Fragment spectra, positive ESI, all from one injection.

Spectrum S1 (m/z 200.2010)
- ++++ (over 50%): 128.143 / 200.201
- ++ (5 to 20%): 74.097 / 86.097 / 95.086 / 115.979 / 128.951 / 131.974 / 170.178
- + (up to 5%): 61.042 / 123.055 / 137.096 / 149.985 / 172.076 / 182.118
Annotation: Ion C12H26NO+, likely [M+H]+ of C12H25NO; structure open. Retention 4.9 min.
Peaks: 74.097 C4H12N+ | 86.097 C5H12N+ | 95.086 C7H11+ | 128.143 C8H18N+ (C4H8O lost) | 200.201 precursor

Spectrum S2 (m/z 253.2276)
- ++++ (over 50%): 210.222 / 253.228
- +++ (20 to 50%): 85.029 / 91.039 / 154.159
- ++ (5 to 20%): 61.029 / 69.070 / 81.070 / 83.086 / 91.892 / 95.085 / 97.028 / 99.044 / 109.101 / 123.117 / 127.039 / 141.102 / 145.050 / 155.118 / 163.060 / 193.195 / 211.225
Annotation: Precursor loses HNCO to 210.222. Small ions: 155.118 C8H15N2O+, 154.159 C10H20N+, 141.102 C7H13N2O+, 123.117 C9H15+, 109.101 C8H13+, 95.085 C7H11+, 83.086 C6H11+, 81.070 C6H9+, 69.070 C5H9+. Formula: undetermined. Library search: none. Retention 5.0 min.

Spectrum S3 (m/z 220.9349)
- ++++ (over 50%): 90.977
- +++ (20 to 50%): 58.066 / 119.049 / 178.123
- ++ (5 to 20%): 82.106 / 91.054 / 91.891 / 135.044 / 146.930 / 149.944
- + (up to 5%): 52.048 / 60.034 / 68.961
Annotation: Precursor loses C5H7NO3 to 91.891. Formula: undetermined. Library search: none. Retention 5.0 min.

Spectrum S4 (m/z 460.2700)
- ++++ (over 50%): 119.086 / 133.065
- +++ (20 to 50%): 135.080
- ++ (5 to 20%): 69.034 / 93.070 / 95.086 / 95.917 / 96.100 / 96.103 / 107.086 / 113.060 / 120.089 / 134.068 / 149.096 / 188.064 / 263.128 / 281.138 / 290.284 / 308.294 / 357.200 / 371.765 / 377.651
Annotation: Ion C26H38NO6+, likely [M+NH4]+ of C26H34O6; structure open. Retention 5.0 min.
Peaks: 69.034 C4H5O+ | 93.070 C7H9+ | 95.086 C7H11+ | 107.086 C8H11+ | 113.060 C6H9O2+ | 119.086 C9H11+ | 133.065 C9H9O+ | 135.080 C9H11O+ | 149.096 C10H13O+ | 263.128 C15H19O4+ | 281.138 C15H21O5+

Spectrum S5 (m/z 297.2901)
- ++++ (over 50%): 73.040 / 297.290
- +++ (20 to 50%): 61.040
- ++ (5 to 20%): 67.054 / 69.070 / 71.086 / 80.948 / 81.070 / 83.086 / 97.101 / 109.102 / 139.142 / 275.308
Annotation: [M+H]+ of C18H36N2O; a weak lead is [(Z)-heptadec-8-enyl]urea, CCCCCCCCC=CCCCCCCCNC(N)=O or something close to it. Retention 5.0 min.
Ranked candidates for C18H36N2O [M+H]+: [(Z)-heptadec-8-enyl]urea, CCCCCCCCC=CCCCCCCCNC(N)=O (0.64) | something else (0.36)
Peaks: 67.054 C5H7+ | 69.070 C5H9+ | 71.086 C5H11+ | 73.040 C2H5N2O+ | 81.070 C6H9+ | 83.086 C6H11+ | 97.101 C7H13+ | 109.102 C8H13+ | 297.290 precursor

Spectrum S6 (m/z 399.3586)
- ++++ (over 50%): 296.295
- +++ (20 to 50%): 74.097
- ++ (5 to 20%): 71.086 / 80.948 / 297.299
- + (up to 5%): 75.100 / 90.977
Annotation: [M+H]+ of C23H46N2O3; probably pendecamaine, CCCCCCCCCCCCCCCC(=O)NCCC[N+](C)(C)CC(=O)[O-] or a near isomer. Likely class: Carboxylic acids and derivatives. Retention 5.0 min.
Ranked candidates for C23H46N2O3 [M+H]+: pendecamaine, CCCCCCCCCCCCCCCC(=O)NCCC[N+](C)(C)CC(=O)[O-] (0.79) | something else (0.21)
Peaks: 71.086 C5H11+ | 74.097 C4H12N+ | 296.295 C19H38NO+

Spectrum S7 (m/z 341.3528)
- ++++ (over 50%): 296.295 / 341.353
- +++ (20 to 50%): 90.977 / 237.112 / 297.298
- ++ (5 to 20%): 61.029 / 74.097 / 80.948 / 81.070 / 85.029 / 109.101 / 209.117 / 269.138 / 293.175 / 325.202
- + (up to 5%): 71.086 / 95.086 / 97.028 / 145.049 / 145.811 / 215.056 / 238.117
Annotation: [M+H]+ of C21H44N2O; a weak lead is N-[3-(dimethylamino)propyl]hexadecanamide, CCCCCCCCCCCCCCCC(=O)NCCCN(C)C or something close to it. Retention 5.0 min.

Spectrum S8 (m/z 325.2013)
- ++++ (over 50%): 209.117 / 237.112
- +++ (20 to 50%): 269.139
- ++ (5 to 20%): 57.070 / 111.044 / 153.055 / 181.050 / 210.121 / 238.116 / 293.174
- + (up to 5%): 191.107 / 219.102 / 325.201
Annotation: Ion C18H29O5+, likely [M+H]+ of C18H28O5; structure open. Retention 5.0 min.
Peaks: 57.070 C4H9+ | 111.044 C6H7O2+ | 153.055 C8H9O3+ | 181.050 C9H9O4+ | 191.107 C12H15O2+ | 209.117 C12H17O3+ | 237.112 C13H17O4+ (C5H12O lost) | 269.139 C14H21O5+ (C4H8 lost) | 293.174 C17H25O4+ (CH4O lost) | 325.201 precursor

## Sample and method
Sample origin: Homo sapiens
Instrument: Q Exactive
Study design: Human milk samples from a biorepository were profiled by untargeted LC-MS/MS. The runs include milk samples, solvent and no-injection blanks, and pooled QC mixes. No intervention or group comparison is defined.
Material: human milk
Tags: Human milk, Breastmilk
